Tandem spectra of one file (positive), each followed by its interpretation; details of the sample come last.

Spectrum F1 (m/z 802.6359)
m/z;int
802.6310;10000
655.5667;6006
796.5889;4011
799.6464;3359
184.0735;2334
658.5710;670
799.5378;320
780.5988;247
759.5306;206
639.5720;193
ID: Tentative composition C45H89NO8P+. Observed at 7.4 min.
Peak formulas, by exact mass: 802.6310: C45H89NO8P+ (precursor) | 655.5667: C43H75O4+ | 184.0735: C5H15NO4P+

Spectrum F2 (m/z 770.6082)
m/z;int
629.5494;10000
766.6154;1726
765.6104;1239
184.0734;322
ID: Tentative composition C44H85NO7P+. Likely class: Glycerophospholipids. Observed at 7.1 min.
Peak formulas, by exact mass: 629.5494: C41H73O4+

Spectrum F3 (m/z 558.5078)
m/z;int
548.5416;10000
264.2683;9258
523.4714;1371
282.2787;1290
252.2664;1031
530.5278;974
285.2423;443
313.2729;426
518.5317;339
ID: Tentative composition C33H68NO5+. A better scan would help confirm this. Observed at 7.3 min.
Peak formulas, by exact mass: 523.4714: C33H63O4+ | 313.2729: C19H37O3+ | 285.2423: C17H33O3+ | 282.2787: C18H36NO+ | 264.2683: C18H34N+

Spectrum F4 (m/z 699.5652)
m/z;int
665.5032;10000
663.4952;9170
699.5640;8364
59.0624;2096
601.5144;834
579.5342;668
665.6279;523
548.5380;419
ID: Tentative composition C43H75N2O5+. Another ion of the same compound would help confirm this. Much of the strong signal is not assigned to this ion. Observed at 7.4 min.

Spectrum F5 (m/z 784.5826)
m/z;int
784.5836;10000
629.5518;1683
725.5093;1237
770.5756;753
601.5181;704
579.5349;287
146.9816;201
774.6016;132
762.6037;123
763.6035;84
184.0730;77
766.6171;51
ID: A weak lead: PC 34:0, C42H84NO8P, [M+Na]+. A better scan would help confirm this. Observed at 7.1 min.
Peak formulas, by exact mass: 784.5836: C42H84NNaO8P+ (precursor) | 725.5093: C39H75NaO8P+ | 629.5518: C41H73O4+ | 579.5349: C37H71O4+ | 146.9816: C2H5NaO4P+

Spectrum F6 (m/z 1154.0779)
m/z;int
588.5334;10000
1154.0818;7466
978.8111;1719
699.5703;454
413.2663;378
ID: Tentative composition C72H142N2NaO6+. Another ion of the same compound would help confirm this. Much of the strong signal is not assigned to this ion. Observed at 7.4 min.

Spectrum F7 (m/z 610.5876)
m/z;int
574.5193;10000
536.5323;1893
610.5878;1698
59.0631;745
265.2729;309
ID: Reads as inorganic or metal-containing ion. A better scan would help confirm this. Observed at 7.1 min.

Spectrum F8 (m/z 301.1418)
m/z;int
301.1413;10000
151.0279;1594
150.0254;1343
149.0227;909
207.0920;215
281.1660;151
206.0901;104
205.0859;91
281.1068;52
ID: The ion is C16H22NaO4+. Observed at 7.5 min.

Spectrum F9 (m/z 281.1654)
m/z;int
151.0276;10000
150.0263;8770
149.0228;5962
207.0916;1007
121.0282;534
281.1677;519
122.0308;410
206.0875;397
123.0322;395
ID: Tentative composition C16H23O4+. The selected precursor is its M+2 isotope peak. Observed at 7.5 min.

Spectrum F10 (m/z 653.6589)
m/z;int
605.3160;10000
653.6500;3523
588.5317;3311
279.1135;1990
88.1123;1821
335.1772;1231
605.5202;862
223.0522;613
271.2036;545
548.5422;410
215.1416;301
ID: Reads as inorganic or metal-containing ion. A better scan would help confirm this. Observed at 7.4 min.

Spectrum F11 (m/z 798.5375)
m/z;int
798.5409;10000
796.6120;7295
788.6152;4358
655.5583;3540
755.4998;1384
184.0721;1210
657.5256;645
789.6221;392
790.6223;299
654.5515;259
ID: Tentative composition C45H78NNaO7P+. A better scan would help confirm this. Observed at 7.1 min.

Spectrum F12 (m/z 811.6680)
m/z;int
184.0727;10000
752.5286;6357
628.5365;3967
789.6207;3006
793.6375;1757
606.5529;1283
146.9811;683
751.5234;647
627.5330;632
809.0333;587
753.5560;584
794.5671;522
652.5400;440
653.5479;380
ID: The ion is C47H92N2O6P+. A better scan would help confirm this. Observed at 7.2 min.

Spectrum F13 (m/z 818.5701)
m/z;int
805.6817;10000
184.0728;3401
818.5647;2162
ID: Tentative composition C45H82NNaO8P+. Much of the strong signal is not assigned to this ion. Observed at 7.4 min.

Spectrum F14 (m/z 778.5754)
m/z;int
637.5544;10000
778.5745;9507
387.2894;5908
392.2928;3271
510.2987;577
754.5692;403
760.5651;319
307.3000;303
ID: A weak lead: PE O-40:6, C45H80NO7P, [M+H]+. Observed at 7.2 min.
Peak formulas, by exact mass: 778.5745: C45H81NO7P+ (precursor) | 637.5544: C43H73O3+ | 510.2987: C27H45NO6P+ | 387.2894: C25H39O3+

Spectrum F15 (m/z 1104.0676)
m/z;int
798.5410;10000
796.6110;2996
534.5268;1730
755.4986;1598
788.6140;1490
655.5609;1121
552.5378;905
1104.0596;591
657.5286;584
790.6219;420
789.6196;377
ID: Tentative composition C70H139N2O6+. Much of the strong signal is not assigned to this ion. Observed at 7.1 min.

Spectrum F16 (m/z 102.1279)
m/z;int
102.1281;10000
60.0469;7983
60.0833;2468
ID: Tentative composition C6H16N+. Observed at 7.3 min.

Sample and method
Source: Mus musculus
This injection: genotype: ABCA1/ABCG1 double knockout, macrophage specific (LysM Cre); sex: female; method: QTOF positive mode; material: retinal tissue; time: 1 year old
Data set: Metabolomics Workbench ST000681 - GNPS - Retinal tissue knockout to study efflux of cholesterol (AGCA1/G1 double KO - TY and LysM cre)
